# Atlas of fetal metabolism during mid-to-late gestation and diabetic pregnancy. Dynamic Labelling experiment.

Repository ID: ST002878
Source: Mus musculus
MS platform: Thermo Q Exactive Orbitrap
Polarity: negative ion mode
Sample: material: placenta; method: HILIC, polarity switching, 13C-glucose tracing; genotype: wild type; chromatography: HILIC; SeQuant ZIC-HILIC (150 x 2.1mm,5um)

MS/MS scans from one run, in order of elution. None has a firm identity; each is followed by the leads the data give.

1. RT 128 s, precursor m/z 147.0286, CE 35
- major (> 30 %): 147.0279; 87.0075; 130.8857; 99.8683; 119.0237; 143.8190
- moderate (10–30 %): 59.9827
Likely inorganic or metal-containing ion. Confidence 0.65. The spectrum may be mixed.

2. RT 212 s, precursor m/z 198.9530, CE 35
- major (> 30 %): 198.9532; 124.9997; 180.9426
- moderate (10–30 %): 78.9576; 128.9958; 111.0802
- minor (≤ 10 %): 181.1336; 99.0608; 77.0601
Neutral losses: H2O to 180.9426. No formula scored well. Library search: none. The spectrum may be mixed.

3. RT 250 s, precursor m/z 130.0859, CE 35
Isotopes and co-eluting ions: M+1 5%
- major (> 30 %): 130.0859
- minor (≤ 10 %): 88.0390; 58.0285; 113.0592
Composition C6H12NO2-; not identified further.

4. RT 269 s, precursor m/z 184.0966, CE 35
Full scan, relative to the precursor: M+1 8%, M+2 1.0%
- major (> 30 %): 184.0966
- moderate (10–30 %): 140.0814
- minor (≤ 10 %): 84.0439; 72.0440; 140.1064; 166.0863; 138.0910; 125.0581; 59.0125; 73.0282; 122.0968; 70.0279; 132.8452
Neutral losses: H2O to 166.0863, CO2 to 140.1064, CH2O2 to 138.0910. Small ions: 122.0968 C8H12N-. No formula scored well. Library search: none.

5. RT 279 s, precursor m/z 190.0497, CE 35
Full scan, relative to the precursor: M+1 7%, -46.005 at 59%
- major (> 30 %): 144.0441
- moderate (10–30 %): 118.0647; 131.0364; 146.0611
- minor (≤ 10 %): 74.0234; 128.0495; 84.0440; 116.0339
Composition C10H8NO3-; not identified further.

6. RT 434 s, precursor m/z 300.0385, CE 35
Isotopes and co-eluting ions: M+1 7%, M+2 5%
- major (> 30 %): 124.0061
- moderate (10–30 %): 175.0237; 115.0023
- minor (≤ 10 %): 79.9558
Neutral losses: C6H8O6 to 124.0061. Formula candidates: C10H11N3O6P- (88% of fragment height). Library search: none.

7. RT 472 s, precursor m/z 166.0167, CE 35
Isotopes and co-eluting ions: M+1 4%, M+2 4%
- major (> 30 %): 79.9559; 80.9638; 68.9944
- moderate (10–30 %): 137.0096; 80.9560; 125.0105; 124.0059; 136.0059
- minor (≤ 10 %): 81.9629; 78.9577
Neutral losses: CH2O to 136.0059, C2H2O to 124.0059. No formula scored well. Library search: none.

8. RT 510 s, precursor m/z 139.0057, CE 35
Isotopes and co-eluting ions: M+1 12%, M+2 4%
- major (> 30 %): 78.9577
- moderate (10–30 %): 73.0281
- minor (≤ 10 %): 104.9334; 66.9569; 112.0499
Likely inorganic or metal-containing ion. Confidence 0.65.

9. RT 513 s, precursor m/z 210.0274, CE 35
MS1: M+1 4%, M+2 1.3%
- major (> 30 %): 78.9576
Ion formula probably C4H9N3O5P-. This spectrum alone may not be enough to confirm it.

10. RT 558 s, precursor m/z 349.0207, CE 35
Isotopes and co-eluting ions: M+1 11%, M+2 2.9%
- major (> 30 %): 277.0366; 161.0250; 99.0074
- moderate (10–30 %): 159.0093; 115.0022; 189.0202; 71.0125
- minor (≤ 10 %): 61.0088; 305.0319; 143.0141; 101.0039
No formula scored well. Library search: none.

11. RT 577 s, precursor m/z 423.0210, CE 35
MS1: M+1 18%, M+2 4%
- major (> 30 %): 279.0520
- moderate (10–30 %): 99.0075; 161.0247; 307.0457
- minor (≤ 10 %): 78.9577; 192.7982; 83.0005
Formula candidates: C17H17BrClN4O2- (85% of fragment height). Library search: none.

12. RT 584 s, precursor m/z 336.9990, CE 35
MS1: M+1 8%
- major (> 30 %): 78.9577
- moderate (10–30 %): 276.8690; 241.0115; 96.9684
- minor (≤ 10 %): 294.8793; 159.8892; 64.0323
Likely inorganic or metal-containing ion. Confidence 0.80.

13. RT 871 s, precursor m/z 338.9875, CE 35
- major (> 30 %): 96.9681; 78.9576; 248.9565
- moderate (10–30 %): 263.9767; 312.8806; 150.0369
Likely formula C6H14O12P2 ([M-H]-, ion C6H13O12P2-). The spectrum may be mixed.

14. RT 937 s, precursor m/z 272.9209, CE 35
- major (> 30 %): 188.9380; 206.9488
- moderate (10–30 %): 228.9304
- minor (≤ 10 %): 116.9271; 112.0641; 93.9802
Likely inorganic or metal-containing ion. Confidence 0.80.

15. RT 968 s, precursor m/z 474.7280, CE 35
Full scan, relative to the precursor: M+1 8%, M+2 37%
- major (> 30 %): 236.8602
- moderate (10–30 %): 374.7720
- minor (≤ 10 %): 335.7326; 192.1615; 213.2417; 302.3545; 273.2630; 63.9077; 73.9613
Likely inorganic or metal-containing ion. Confidence 0.65.

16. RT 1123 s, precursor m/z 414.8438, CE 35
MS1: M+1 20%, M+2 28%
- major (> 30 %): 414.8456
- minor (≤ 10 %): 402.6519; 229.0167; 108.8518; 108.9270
Likely inorganic or metal-containing ion. Confidence 0.65.

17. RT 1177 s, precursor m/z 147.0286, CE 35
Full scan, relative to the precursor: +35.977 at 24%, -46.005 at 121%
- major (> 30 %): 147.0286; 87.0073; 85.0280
Composition C5H7O5-; not identified further.
